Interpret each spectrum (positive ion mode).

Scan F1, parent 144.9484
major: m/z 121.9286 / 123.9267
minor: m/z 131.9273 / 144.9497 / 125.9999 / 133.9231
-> Reads as inorganic or metal-containing ion. Elutes at 8.7 min.

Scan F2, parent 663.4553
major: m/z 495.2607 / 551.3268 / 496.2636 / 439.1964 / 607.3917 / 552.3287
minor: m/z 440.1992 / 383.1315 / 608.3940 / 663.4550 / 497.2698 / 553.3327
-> Ion formula probably C42H64O4P+. This spectrum alone may not be enough to confirm it. Much of the strong signal is not assigned to this ion. Elutes at 7.7 min.

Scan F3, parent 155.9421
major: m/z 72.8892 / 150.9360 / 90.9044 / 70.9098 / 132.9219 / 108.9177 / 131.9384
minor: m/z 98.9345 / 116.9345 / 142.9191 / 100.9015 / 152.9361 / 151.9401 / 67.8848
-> Reads as inorganic or metal-containing ion. Elutes at 9.2 min.

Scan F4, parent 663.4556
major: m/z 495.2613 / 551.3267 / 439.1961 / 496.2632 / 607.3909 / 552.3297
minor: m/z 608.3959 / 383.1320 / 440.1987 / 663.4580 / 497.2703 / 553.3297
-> Ion formula probably C42H64O4P+. This spectrum alone may not be enough to confirm it. Elutes at 8.0 min.

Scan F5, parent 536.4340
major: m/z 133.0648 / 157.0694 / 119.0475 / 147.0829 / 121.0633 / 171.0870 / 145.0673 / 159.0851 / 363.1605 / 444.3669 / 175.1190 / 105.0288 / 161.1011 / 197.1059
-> Not annotated. Elutes at 8.5 min.

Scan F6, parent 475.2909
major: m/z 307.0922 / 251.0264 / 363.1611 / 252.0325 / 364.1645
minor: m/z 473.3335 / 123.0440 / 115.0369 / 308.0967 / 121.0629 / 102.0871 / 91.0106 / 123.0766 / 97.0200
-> Low-mass fragments fit 123.0440 C7H7O2+. Elutes at 7.7 min.

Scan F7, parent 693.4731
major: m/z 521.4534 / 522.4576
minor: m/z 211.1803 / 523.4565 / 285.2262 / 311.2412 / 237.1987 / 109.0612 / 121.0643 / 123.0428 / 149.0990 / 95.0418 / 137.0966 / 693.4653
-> Ion formula probably C36H70O10P+. Elutes at 8.1 min.

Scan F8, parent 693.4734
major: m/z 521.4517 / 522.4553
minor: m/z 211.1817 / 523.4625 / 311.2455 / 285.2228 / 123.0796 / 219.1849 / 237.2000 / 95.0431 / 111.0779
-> Ion formula probably C36H70O10P+. Elutes at 7.9 min.

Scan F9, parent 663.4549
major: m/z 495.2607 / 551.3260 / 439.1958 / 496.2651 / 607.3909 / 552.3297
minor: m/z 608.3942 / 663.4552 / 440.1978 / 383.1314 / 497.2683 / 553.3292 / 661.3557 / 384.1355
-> Ion formula probably C42H64O4P+. This spectrum alone may not be enough to confirm it. Much of the strong signal is not assigned to this ion. Elutes at 8.5 min.

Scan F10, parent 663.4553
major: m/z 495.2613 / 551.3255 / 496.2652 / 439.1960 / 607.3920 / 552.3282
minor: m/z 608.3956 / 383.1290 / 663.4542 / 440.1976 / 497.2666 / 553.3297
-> Ion formula probably C42H64O4P+. This spectrum alone may not be enough to confirm it. Elutes at 8.6 min.

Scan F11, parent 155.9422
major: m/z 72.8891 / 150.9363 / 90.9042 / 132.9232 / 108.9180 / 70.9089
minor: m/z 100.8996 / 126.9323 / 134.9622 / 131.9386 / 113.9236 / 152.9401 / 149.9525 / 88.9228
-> Reads as inorganic or metal-containing ion. Elutes at 9.1 min.

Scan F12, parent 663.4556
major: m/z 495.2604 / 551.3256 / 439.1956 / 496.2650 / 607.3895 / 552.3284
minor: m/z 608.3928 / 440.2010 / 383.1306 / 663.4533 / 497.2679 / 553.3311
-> Ion formula probably C42H64O4P+. This spectrum alone may not be enough to confirm it. Much of the strong signal is not assigned to this ion. Elutes at 8.6 min.

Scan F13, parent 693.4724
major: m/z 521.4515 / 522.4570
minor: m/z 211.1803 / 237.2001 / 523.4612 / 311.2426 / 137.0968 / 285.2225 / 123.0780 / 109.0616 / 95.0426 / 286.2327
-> Ion formula probably C36H70O10P+. Elutes at 8.0 min.

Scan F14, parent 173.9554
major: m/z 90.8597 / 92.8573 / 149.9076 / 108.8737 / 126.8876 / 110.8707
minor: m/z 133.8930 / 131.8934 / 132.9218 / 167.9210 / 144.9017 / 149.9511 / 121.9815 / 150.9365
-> Reads as inorganic or metal-containing ion. Elutes at 9.2 min.

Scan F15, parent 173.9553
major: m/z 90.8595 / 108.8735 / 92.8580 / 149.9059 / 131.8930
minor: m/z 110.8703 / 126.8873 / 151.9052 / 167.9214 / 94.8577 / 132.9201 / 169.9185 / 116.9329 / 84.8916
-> Reads as inorganic or metal-containing ion. Elutes at 9.1 min.

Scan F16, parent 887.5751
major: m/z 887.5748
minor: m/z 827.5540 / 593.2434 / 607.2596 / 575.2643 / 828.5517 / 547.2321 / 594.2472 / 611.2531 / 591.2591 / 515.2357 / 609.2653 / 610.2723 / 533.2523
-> Losses from the precursor: C2H4O2 to 827.5540. Elutes at 7.4 min.

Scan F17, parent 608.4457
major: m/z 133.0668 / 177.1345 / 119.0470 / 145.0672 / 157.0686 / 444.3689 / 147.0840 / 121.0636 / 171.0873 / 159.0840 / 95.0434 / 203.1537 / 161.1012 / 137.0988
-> Low-mass fragments fit 171.0873 C6H11N4O2+. Elutes at 8.5 min.

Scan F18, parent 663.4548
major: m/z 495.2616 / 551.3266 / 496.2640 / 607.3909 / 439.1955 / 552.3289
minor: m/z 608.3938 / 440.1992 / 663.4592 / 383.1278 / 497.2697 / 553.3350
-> Ion formula probably C42H64O4P+. This spectrum alone may not be enough to confirm it. Elutes at 7.8 min.

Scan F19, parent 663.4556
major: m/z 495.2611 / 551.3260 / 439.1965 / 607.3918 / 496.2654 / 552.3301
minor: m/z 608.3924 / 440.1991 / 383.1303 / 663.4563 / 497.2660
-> Ion formula probably C42H64O4P+. This spectrum alone may not be enough to confirm it. Elutes at 7.7 min.

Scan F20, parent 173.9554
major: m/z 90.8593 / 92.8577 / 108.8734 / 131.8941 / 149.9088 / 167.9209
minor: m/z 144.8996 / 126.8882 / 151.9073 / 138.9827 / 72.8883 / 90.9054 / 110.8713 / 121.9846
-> Reads as inorganic or metal-containing ion. Elutes at 9.2 min.

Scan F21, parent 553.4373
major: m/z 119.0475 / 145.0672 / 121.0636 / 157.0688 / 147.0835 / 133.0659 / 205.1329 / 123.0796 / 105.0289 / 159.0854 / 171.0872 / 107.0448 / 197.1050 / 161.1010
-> Low-mass fragments fit 171.0872 C6H11N4O2+. Elutes at 8.5 min.

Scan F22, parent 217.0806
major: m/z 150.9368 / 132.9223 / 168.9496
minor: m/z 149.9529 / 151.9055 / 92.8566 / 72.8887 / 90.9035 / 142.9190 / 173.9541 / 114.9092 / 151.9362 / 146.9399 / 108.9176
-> Reads as inorganic or metal-containing ion. Elutes at 9.3 min.

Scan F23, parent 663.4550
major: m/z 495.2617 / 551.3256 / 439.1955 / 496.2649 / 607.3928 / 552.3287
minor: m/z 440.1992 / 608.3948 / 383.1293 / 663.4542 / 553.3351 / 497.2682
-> Ion formula probably C42H64O4P+. This spectrum alone may not be enough to confirm it. Elutes at 8.5 min.

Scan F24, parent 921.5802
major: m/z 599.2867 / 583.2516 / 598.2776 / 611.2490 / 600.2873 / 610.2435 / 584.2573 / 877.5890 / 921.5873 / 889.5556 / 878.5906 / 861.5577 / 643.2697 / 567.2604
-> Losses from the precursor: CO2 to 877.5890, C2H4O2 to 861.5577. Elutes at 8.6 min.

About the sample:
Source: Pseudo-nitzschia multistriata
MS platform: impact HD
Sample: material: cells (endometabolome)
Project: Pseudo-nitzschia multistriata
Accession: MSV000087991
